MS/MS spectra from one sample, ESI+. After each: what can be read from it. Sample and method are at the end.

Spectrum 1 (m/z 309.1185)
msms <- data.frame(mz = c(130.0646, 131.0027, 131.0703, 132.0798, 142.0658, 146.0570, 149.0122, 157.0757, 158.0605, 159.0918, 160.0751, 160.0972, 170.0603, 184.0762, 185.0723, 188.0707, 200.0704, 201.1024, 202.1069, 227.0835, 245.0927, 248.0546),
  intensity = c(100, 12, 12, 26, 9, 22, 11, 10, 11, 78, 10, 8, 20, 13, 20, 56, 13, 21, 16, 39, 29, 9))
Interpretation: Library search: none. No formula scored well. Small ions: 160.0751 C10H10NO+, 157.0757 C10H9N2+, 130.0646 C9H8N+. Possible markers: 130.0646 (indole methylene). tR 187 s.

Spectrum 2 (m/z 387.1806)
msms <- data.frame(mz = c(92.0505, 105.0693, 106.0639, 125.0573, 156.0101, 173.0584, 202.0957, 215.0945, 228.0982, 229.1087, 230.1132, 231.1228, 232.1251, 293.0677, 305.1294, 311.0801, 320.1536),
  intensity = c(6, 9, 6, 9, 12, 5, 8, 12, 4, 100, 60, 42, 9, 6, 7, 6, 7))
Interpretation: The ion is C22H27O6+. This scan alone may not settle the call. tR 321 s.

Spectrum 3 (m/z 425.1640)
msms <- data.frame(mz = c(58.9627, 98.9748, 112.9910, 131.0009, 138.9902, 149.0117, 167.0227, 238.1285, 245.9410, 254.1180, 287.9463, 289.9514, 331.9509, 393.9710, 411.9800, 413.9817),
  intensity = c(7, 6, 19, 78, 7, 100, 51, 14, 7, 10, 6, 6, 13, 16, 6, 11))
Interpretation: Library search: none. Ranked ion formulas (unconfirmed): C20H27FN2O5P+ (61% of fragment height). The first would be C20H26FN2O5P as [M+H]+. tR 294 s.

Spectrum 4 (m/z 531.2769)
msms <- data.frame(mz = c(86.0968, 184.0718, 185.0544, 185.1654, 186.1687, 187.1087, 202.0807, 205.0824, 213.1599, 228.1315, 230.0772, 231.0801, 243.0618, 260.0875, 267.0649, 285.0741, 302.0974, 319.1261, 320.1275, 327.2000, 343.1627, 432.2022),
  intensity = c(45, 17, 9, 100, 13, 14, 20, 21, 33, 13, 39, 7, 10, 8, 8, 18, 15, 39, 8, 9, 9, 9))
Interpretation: Best ion formula, uncertain: C22H39N6O9+. The call may need more than this one scan. Confidence 0.65. tR 44 s.
Peaks:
86.0968 = C5H12N+
184.0718 = C7H10N3O3+
185.1654 = C10H21N2O+
213.1599 = C11H21N2O2+
230.0772 = C8H12N3O5+
260.0875 = C9H14N3O6+
267.0649 = C16H11O4+
285.0741 = C14H11N3O4+•
302.0974 = C11H16N3O7+
319.1261 = C13H21NO8+•

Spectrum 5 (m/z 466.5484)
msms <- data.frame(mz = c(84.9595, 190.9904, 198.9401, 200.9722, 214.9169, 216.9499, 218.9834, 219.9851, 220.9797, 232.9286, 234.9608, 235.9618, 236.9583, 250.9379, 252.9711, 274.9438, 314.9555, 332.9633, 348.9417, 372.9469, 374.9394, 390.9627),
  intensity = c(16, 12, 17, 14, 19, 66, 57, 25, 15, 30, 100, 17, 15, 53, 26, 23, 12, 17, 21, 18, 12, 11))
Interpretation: Reads as inorganic or metal-containing ion. Confidence 0.80. tR 13 s.

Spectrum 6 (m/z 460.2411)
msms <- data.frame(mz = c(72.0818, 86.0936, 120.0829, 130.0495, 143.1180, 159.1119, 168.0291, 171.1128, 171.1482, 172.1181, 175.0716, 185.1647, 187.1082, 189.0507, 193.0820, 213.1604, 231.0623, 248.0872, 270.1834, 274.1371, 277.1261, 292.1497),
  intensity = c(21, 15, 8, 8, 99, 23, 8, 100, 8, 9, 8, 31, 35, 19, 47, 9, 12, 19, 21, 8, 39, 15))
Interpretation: Best ion formula, uncertain: C19H34N5O8+. Confidence 0.70. tR 34 s.
Peaks:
130.0495 = C5H8NO3+
143.1180 = C7H15N2O+
159.1119 = C7H15N2O2+
168.0291 = C7H6NO4+
171.1128 = C8H15N2O2+
171.1482 = C9H19N2O+
175.0716 = C6H11N2O4+
185.1647 = C10H21N2O+
187.1082 = C8H15N2O3+
189.0507 = C6H9N2O5+
193.0820 = C6H13N2O5+
213.1604 = C11H21N2O2+
248.0872 = C8H14N3O6+
270.1834 = C16H22N4+•
292.1497 = C11H22N3O6+ (loss of C8H12N2O2)

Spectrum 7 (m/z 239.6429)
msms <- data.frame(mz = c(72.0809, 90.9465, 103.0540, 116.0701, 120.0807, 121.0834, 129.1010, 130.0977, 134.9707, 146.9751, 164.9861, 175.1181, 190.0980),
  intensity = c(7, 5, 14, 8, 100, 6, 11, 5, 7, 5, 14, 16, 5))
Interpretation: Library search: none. No formula scored well. tR 89 s.

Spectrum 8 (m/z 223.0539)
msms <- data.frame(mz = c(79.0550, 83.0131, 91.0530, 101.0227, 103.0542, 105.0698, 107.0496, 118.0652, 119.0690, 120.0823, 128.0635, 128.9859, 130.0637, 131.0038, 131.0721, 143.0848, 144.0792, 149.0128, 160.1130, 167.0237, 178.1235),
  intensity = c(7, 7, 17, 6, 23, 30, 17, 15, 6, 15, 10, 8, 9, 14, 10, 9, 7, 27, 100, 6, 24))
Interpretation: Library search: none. No formula scored well. Small ions: 118.0652 C8H8N+, 107.0496 C7H7O+, 105.0698 C8H9+, 103.0542 C8H7+, 83.0131 C4H3O2+. tR 48 s.

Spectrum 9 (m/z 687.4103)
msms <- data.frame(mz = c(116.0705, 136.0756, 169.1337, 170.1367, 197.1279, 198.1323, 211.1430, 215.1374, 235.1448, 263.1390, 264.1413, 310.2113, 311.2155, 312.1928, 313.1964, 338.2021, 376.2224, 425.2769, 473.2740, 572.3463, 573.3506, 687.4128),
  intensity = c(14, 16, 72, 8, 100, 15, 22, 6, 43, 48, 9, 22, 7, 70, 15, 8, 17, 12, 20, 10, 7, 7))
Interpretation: C35H55N6O8+; most likely C35H54N6O8 as [M+H]+. No structure assigned. Likely class: Polypeptides. Confidence 0.87. tR 228 s.
Peaks:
116.0705 = C5H10NO2+
136.0756 = C8H10NO+
169.1337 = C9H17N2O+
197.1279 = C10H17N2O2+
235.1448 = C13H19N2O2+
263.1390 = C14H19N2O3+
312.1928 = C17H28O5+•
338.2021 = C12H28N5O6+
376.2224 = C20H30N3O4+
473.2740 = C25H37N4O5+
687.4128 = precursor
Candidates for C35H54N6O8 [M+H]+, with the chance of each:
CC(C)CC(NC(=O)C(NC(=O)C(N)Cc1ccc(O)cc1)C(C)C)C(=O)N1CCCC1C(=O)NC(C(=O)N1CCCC1C(=O)O)C(C)C (in silico) 0.08
CCC(C)C(NC(=O)C(NC(=O)C(N)Cc1ccc(O)cc1)C(C)C)C(=O)N1CCCC1C(=O)NC(C(=O)N1CCCC1C(=O)O)C(C)C (in silico) 0.03
something else 0.89

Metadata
Organism or sample type: Malus domestica
Acquired on: maXis
Strain: Newtown Pippin
Material: apple cider
